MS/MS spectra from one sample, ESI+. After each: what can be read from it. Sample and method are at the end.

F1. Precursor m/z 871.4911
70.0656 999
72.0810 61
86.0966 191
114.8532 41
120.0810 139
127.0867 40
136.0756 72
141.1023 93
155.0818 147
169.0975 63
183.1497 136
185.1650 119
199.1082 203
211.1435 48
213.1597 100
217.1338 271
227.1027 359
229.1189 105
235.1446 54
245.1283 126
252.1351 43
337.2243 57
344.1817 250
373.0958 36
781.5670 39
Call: C43H67N8O11+; most likely C43H66N8O11 as [M+H]+. No structure assigned. Estimated probability 0.86. RT = 402 s.
Assigned peaks: 344.1817 = C15H26N3O6+ | 337.2243 = C17H29N4O3+ | 252.1351 = C12H18N3O3+ | 245.1283 = C14H17N2O2+ | 235.1446 = C13H19N2O2+ | 227.1027 = C10H15N2O4+ | 217.1338 = C13H17N2O+ | 213.1597 = C11H21N2O2+ | 211.1435 = C11H19N2O2+ | 199.1082 = C9H15N2O3+ | 185.1650 = C10H21N2O+ | 183.1497 = C10H19N2O+ | 169.0975 = C8H13N2O2+ | 155.0818 = C7H11N2O2+ | 141.1023 = C7H13N2O+ | 136.0756 = C8H10NO+ | 127.0867 = C6H11N2O+ | 120.0810 = C8H10N+ | 86.0966 = C5H12N+ | 72.0810 = C4H10N+ | 70.0656 = C4H8N+

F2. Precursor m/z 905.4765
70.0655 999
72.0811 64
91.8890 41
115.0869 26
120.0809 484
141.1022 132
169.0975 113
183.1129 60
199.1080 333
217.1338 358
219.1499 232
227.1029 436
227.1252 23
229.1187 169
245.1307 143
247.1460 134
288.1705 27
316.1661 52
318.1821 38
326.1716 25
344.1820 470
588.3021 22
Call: [M+H]+ of C46H64N8O11; probably CC(NC(=O)C(NC(=O)C(N)Cc1ccccc1)C(C)C)C(=O)N1CCCC1C(=O)NC(Cc1ccccc1)C(=O)N1CCCC1C(=O)NC(CCC(=O)O)C(=O)NC(C(=O)O)C(C)C or a near isomer. Estimated probability 0.74. RT = 413 s.
Candidates for C46H64N8O11 [M+H]+, with the chance of each: CC(NC(=O)C(NC(=O)C(N)Cc1ccccc1)C(C)C)C(=O)N1CCCC1C(=O)NC(Cc1ccccc1)C(=O)N1CCCC1C(=O)NC(CCC(=O)O)C(=O)NC(C(=O)O)C(C)C 0.74 | none of these 0.26
Assigned peaks: 344.1820 = C15H26N3O6+ | 316.1661 = C17H22N3O3+ | 229.1187 = C10H17N2O4+ | 227.1029 = C10H15N2O4+ | 219.1499 = C13H19N2O+ | 217.1338 = C13H17N2O+ | 199.1080 = C9H15N2O3+ | 183.1129 = C9H15N2O2+ | 169.0975 = C8H13N2O2+ | 141.1022 = C7H13N2O+ | 120.0809 = C8H10N+ | 72.0811 = C4H10N+ | 70.0655 = C4H8N+

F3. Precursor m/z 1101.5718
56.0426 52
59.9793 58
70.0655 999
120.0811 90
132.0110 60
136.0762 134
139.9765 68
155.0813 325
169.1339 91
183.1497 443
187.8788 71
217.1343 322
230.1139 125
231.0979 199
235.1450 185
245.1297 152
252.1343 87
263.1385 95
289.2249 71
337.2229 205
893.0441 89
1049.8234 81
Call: Fragments with one fitting formula: 169.1339 C9H17N2O+, 155.0813 C7H11N2O2+, 136.0762 C8H10NO+, 120.0811 C8H10N+, 70.0655 C4H8N+. Often a marker: 70.0655 (proline immonium); isomers are possible. RT = 405 s

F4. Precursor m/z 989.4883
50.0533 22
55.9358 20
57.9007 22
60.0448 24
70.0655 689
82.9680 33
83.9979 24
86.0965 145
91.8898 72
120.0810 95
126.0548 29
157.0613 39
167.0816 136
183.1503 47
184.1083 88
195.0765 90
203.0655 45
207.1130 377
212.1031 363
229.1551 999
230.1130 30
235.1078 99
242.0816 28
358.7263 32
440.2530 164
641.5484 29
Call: Fragments with one fitting formula: 167.0816 C8H11N2O2+, 120.0810 C8H10N+, 86.0965 C5H12N+, 70.0655 C4H8N+. Often a marker: 70.0655 (proline immonium); isomers are possible. RT = 377 s

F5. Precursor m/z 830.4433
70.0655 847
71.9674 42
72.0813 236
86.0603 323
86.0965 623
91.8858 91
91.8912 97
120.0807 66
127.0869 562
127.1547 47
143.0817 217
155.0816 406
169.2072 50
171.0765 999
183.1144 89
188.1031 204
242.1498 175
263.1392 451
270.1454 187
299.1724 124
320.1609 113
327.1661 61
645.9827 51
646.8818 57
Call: C39H60N9O11+; most likely C39H59N9O11 as [M+H]+. No structure assigned. Estimated probability 0.88. RT = 380 s.
Assigned peaks: 320.1609 = C16H22N3O4+ | 270.1454 = C12H20N3O4+ | 263.1392 = C14H19N2O3+ | 242.1498 = C11H20N3O3+ | 188.1031 = C7H14N3O3+ | 171.0765 = C7H11N2O3+ | 155.0816 = C7H11N2O2+ | 143.0817 = C6H11N2O2+ | 127.0869 = C6H11N2O+ | 120.0807 = C8H10N+ | 86.0965 = C5H12N+ | 86.0603 = C4H8NO+ | 72.0813 = C4H10N+ | 70.0655 = C4H8N+

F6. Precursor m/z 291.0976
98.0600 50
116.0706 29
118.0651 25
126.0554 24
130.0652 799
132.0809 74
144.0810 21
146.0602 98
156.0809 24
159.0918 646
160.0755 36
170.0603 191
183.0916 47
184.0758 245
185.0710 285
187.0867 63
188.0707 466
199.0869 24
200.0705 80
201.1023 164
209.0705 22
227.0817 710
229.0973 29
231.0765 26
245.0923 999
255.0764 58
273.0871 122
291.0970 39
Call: Tentatively Malonyltryptophan, O=C(O)CC(=O)NC(Cc1c[nH]c2ccccc12)C(=O)O (C14H14N2O5, [M+H]+). Estimated probability 0.68. RT = 389 s.
Candidates for C14H14N2O5 [M+H]+, with the chance of each: Malonyltryptophan, O=C(O)CC(=O)NC(Cc1c[nH]c2ccccc12)C(=O)O 0.68 | none of these 0.32
Assigned peaks: 291.0970 = C14H15N2O5+ precursor | 273.0871 = C14H13N2O4+ (H2O lost) | 255.0764 = C14H11N2O3+ (2 H2O lost) | 245.0923 = C13H13N2O3+ (CH2O2 lost) | 227.0817 = C13H11N2O2+ (CH2O2 + H2O lost) | 201.1023 = C12H13N2O+ (C2H2O4 lost) | 200.0705 = C12H10NO2+ (C2H5NO3 lost) | 188.0707 = C11H10NO2+ | 187.0867 = C11H11N2O+ | 185.0710 = C11H9N2O+ | 184.0758 = C12H10NO+ | 183.0916 = C12H11N2+ | 170.0603 = C11H8NO+ | 159.0918 = C10H11N2+ | 146.0602 = C9H8NO+ | 132.0809 = C9H10N+ | 130.0652 = C9H8N+ | 98.0600 = C5H8NO+

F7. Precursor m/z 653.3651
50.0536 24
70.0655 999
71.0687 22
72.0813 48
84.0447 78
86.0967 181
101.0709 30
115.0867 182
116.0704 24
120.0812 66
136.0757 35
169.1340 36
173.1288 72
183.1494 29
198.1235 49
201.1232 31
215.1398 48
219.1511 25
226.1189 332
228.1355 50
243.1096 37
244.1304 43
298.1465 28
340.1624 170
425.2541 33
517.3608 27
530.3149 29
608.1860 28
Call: C29H49N8O9+; most likely C29H48N8O9 as [M+H]+. No structure assigned. Estimated probability 0.87. RT = 376 s.
Assigned peaks: 340.1624 = C14H22N5O5+ | 226.1189 = C10H16N3O3+ | 215.1398 = C10H19N2O3+ | 198.1235 = C9H16N3O2+ | 173.1288 = C8H17N2O2+ | 120.0812 = C8H10N+ | 115.0867 = C5H11N2O+ | 86.0967 = C5H12N+ | 84.0447 = C4H6NO+ | 72.0813 = C4H10N+ | 70.0655 = C4H8N+

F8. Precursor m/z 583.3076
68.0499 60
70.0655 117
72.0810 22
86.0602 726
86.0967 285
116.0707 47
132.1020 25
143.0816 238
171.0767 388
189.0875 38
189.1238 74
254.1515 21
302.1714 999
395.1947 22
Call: Best ion formula, uncertain: C26H43N6O9+. Estimated probability 0.80. RT = 403 s.
Assigned peaks: 302.1714 = C13H24N3O5+ | 189.1238 = C8H17N2O3+ | 171.0767 = C7H11N2O3+ | 143.0816 = C6H11N2O2+ | 116.0707 = C5H10NO2+ | 86.0967 = C5H12N+ | 86.0602 = C4H8NO+ | 70.0655 = C4H8N+ | 68.0499 = C4H6N+

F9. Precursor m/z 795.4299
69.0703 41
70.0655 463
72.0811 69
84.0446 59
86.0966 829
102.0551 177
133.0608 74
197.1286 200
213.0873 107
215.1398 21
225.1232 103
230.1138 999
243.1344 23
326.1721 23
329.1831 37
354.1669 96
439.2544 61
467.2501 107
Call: C36H59N8O12+; most likely C36H58N8O12 as [M+H]+. No structure assigned. Estimated probability 0.89. RT = 417 s.
Assigned peaks: 230.1138 = C9H16N3O4+ | 225.1232 = C11H17N2O3+ | 213.0873 = C9H13N2O4+ | 197.1286 = C10H17N2O2+ | 133.0608 = C4H9N2O3+ | 102.0551 = C4H8NO2+ | 86.0966 = C5H12N+ | 84.0446 = C4H6NO+ | 72.0811 = C4H10N+ | 70.0655 = C4H8N+ | 69.0703 = C5H9+

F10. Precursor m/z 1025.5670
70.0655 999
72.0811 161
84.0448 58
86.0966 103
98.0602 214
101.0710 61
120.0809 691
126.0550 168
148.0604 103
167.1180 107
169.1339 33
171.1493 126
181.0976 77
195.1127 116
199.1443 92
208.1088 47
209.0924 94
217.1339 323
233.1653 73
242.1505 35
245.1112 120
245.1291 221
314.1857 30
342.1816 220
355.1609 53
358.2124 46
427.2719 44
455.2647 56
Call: Best ion formula, uncertain: C50H77N10O13+. Estimated probability 0.75. RT = 386 s.
Assigned peaks: 358.2124 = C20H28N3O3+ | 342.1816 = C19H24N3O3+ | 245.1291 = C14H17N2O2+ | 233.1653 = C14H21N2O+ | 217.1339 = C13H17N2O+ | 209.0924 = C10H13N2O3+ | 208.1088 = C10H14N3O2+ | 199.1443 = C10H19N2O2+ | 195.1127 = C10H15N2O2+ | 181.0976 = C9H13N2O2+ | 171.1493 = C9H19N2O+ | 167.1180 = C9H15N2O+ | 148.0604 = C5H10NO4+ | 126.0550 = C6H8NO2+ | 120.0809 = C8H10N+ | 101.0710 = C4H9N2O+ | 98.0602 = C5H8NO+ | 86.0966 = C5H12N+ | 84.0448 = C4H6NO+ | 72.0811 = C4H10N+ | 70.0655 = C4H8N+

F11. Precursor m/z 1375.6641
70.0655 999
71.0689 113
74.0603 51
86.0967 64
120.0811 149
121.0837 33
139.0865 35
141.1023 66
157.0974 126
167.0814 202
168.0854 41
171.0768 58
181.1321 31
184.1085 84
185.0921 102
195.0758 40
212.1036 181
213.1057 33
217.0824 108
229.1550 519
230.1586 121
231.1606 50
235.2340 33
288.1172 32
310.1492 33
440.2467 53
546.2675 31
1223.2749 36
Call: Fragments with one fitting formula: 171.0768 C7H11N2O3+, 167.0814 C8H11N2O2+, 157.0974 C7H13N2O2+, 141.1023 C7H13N2O+, 120.0811 C8H10N+, 86.0967 C5H12N+, 74.0603 C3H8NO+, 70.0655 C4H8N+. Often a marker: 70.0655 (proline immonium); isomers are possible. RT = 400 s

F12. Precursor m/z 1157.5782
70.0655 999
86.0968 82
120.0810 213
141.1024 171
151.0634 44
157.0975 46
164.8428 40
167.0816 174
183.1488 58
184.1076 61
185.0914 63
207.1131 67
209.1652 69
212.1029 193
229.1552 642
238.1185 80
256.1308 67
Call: Fragments with one fitting formula: 167.0816 C8H11N2O2+, 141.1024 C7H13N2O+, 120.0810 C8H10N+, 86.0968 C5H12N+, 70.0655 C4H8N+. Often a marker: 120.0810 (phenylalanine immonium), 70.0655 (proline immonium); isomers are possible. RT = 391 s

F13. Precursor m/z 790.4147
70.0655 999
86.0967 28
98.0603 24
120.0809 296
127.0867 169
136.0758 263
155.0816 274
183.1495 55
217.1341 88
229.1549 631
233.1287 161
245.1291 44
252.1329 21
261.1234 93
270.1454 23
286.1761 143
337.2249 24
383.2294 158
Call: [M+H]+ of C41H55N7O9; a weak lead is CCC(C)C(NC(=O)C1CCCN1C(=O)CNC(=O)C1CCCN1C(=O)C(Cc1ccccc1)NC(=O)C1CCCN1C(=O)C(N)Cc1ccc(O)cc1)C(=O)O or something close to it. Estimated probability 0.70. RT = 396 s.
Candidates for C41H55N7O9 [M+H]+, with the chance of each: CCC(C)C(NC(=O)C1CCCN1C(=O)CNC(=O)C1CCCN1C(=O)C(Cc1ccccc1)NC(=O)C1CCCN1C(=O)C(N)Cc1ccc(O)cc1)C(=O)O 0.70 | CC(C)CC(NC(=O)C1CCCN1C(=O)CNC(=O)C1CCCN1C(=O)C(Cc1ccccc1)NC(=O)C1CCCN1C(=O)C(N)Cc1ccc(O)cc1)C(=O)O (in silico) 0.03 | none of these 0.27
Assigned peaks: 286.1761 = C13H24N3O4+ | 261.1234 = C14H17N2O3+ | 245.1291 = C14H17N2O2+ | 233.1287 = C13H17N2O2+ | 229.1549 = C11H21N2O3+ | 217.1341 = C13H17N2O+ | 183.1495 = C10H19N2O+ | 155.0816 = C7H11N2O2+ | 136.0758 = C8H10NO+ | 127.0867 = C6H11N2O+ | 120.0809 = C8H10N+ | 70.0655 = C4H8N+

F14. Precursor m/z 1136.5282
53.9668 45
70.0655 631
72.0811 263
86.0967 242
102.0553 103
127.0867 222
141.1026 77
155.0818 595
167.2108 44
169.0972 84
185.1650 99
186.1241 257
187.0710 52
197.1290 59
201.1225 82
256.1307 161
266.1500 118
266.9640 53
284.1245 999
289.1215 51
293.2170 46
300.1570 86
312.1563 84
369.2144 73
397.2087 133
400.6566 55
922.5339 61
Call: Fragments with one fitting formula: 169.0972 C8H13N2O2+, 155.0818 C7H11N2O2+, 141.1026 C7H13N2O+, 127.0867 C6H11N2O+, 102.0553 C4H8NO2+, 86.0967 C5H12N+, 72.0811 C4H10N+, 70.0655 C4H8N+. Often a marker: 86.0967 (leucine or isoleucine immonium), 70.0655 (proline immonium); isomers are possible. RT = 392 s

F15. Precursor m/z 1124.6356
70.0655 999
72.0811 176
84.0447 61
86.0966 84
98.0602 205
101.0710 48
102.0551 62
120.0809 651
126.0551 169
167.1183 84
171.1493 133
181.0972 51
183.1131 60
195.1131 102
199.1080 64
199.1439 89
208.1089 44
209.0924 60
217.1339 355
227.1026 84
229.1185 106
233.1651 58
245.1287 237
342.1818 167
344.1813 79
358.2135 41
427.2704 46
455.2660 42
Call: Fragments with one fitting formula: 171.1493 C9H19N2O+, 167.1183 C9H15N2O+, 126.0551 C6H8NO2+, 120.0809 C8H10N+, 102.0551 C4H8NO2+, 98.0602 C5H8NO+, 86.0966 C5H12N+, 84.0447 C4H6NO+, 72.0811 C4H10N+, 70.0655 C4H8N+. Often a marker: 120.0809 (phenylalanine immonium), 70.0655 (proline immonium); isomers are possible. RT = 414 s

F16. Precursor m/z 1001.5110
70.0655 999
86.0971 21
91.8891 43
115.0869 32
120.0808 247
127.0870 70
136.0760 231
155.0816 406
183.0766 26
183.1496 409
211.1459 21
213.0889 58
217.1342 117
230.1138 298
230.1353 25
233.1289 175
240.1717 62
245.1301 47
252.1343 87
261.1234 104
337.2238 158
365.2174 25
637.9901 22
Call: [M+H]+ of C50H68N10O12; a weak lead is CCC(C)C(NC(=O)C1CCCN1C(=O)CNC(=O)C1CCCN1C(=O)C(Cc1ccccc1)NC(=O)C1CCCN1C(=O)C(N)Cc1ccc(O)cc1)C(=O)N1CCCC1C(=O)NC(CC(N)=O)C(=O)O or something close to it. Estimated probability 0.51. RT = 377 s.
Candidates for C50H68N10O12 [M+H]+, with the chance of each: CCC(C)C(NC(=O)C1CCCN1C(=O)CNC(=O)C1CCCN1C(=O)C(Cc1ccccc1)NC(=O)C1CCCN1C(=O)C(N)Cc1ccc(O)cc1)C(=O)N1CCCC1C(=O)NC(CC(N)=O)C(=O)O 0.41 | none of these 0.59
Assigned peaks: 337.2238 = C17H29N4O3+ | 261.1234 = C14H17N2O3+ | 252.1343 = C12H18N3O3+ | 240.1717 = C12H22N3O2+ | 233.1289 = C13H17N2O2+ | 230.1138 = C9H16N3O4+ | 217.1342 = C13H17N2O+ | 213.0889 = C10H9N6+ | 183.1496 = C10H19N2O+ | 155.0816 = C7H11N2O2+ | 136.0760 = C8H10NO+ | 127.0870 = C6H11N2O+ | 120.0808 = C8H10N+ | 70.0655 = C4H8N+

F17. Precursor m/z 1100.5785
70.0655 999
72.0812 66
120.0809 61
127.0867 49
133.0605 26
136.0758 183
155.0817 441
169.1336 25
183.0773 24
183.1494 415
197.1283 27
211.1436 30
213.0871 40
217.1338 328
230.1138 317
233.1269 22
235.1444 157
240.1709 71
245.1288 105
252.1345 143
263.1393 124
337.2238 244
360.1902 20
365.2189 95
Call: [M+H]+ of C55H77N11O13; a weak lead is CCC(C)C(NC(=O)C1CCCN1C(=O)CNC(=O)C1CCCN1C(=O)C(Cc1ccccc1)NC(=O)C1CCCN1C(=O)C(Cc1ccc(O)cc1)NC(=O)C(N)C(C)C)C(=O)N1CCCC1C(=O)NC(CC(N)=O)C(=O)O or something close to it. Likely class: Carboxylic acids and derivatives. Estimated probability 0.56. RT = 392 s.
Candidates for C55H77N11O13 [M+H]+, with the chance of each: CCC(C)C(NC(=O)C1CCCN1C(=O)CNC(=O)C1CCCN1C(=O)C(Cc1ccccc1)NC(=O)C1CCCN1C(=O)C(Cc1ccc(O)cc1)NC(=O)C(N)C(C)C)C(=O)N1CCCC1C(=O)NC(CC(N)=O)C(=O)O 0.56 | none of these 0.44
Assigned peaks: 337.2238 = C17H29N4O3+ | 263.1393 = C14H19N2O3+ | 252.1345 = C12H18N3O3+ | 245.1288 = C14H17N2O2+ | 240.1709 = C12H22N3O2+ | 235.1444 = C13H19N2O2+ | 230.1138 = C9H16N3O4+ | 217.1338 = C13H17N2O+ | 213.0871 = C9H13N2O4+ | 183.1494 = C10H19N2O+ | 155.0817 = C7H11N2O2+ | 136.0758 = C8H10NO+ | 127.0867 = C6H11N2O+ | 120.0809 = C8H10N+ | 72.0812 = C4H10N+ | 70.0655 = C4H8N+

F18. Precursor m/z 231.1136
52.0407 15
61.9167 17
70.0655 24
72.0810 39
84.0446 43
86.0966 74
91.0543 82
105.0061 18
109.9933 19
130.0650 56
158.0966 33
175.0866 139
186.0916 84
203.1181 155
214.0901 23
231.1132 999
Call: Ion formula C13H15N2O2+; adduct and structure open. Likely class: Carboxylic acids and derivatives. This scan alone may not settle the call. Estimated probability 0.93. RT = 409 s.
Assigned peaks: 231.1132 = C13H15N2O2+ precursor | 203.1181 = C12H15N2O+ (CO lost) | 186.0916 = C12H12NO+ (CH3NO lost) | 175.0866 = C10H11N2O+ (C3H4O lost) | 158.0966 = C11H12N+ (C2H3NO2 lost) | 130.0650 = C9H8N+ | 91.0543 = C7H7+ | 84.0446 = C4H6NO+ | 72.0810 = C4H10N+ | 70.0655 = C4H8N+

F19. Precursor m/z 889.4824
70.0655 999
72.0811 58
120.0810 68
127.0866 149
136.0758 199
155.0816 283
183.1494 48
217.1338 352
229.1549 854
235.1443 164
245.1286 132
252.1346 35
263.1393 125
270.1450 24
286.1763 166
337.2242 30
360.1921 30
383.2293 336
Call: [M+H]+ of C46H64N8O10; a weak lead is CCC(C)C(NC(=O)C1CCCN1C(=O)CNC(=O)C1CCCN1C(=O)C(Cc1ccccc1)NC(=O)C1CCCN1C(=O)C(Cc1ccc(O)cc1)NC(=O)C(N)C(C)C)C(=O)O or something close to it. Likely class: Carboxylic acids and derivatives. Estimated probability 0.52. RT = 415 s.
Candidates for C46H64N8O10 [M+H]+, with the chance of each: CCC(C)C(NC(=O)C1CCCN1C(=O)CNC(=O)C1CCCN1C(=O)C(Cc1ccccc1)NC(=O)C1CCCN1C(=O)C(Cc1ccc(O)cc1)NC(=O)C(N)C(C)C)C(=O)O 0.23 | CCC(C)C(NC(=O)C1CCCN1C(=O)CNC(=O)C1CCCN1C(=O)C(Cc1ccccc1)NC(=O)C1CCCN1C(=O)C(NC(=O)C(N)Cc1ccc(O)cc1)C(C)C)C(=O)O (in silico) 0.03 | none of these 0.74
Assigned peaks: 286.1763 = C13H24N3O4+ | 263.1393 = C14H19N2O3+ | 245.1286 = C14H17N2O2+ | 235.1443 = C13H19N2O2+ | 229.1549 = C11H21N2O3+ | 217.1338 = C13H17N2O+ | 183.1494 = C10H19N2O+ | 155.0816 = C7H11N2O2+ | 136.0758 = C8H10NO+ | 127.0866 = C6H11N2O+ | 120.0810 = C8H10N+ | 72.0811 = C4H10N+ | 70.0655 = C4H8N+

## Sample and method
Source given for the study: 818|Bacteroides thetaiotaomicron
MS platform: Q Exactive
Preparation in this study: Anaerobic culture, C18 SPE extraction, methanol-water (1:1); reverse phase C18 LC-MS/MS on Q Exactive, positive electrospray ionization; amitriptyline internal standard.
Treatment: Ketchup extract
Extract: C18 SPE, methanol-water (1:1)
Method: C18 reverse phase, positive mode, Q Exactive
Time: 72 h
Medium: PSB
Data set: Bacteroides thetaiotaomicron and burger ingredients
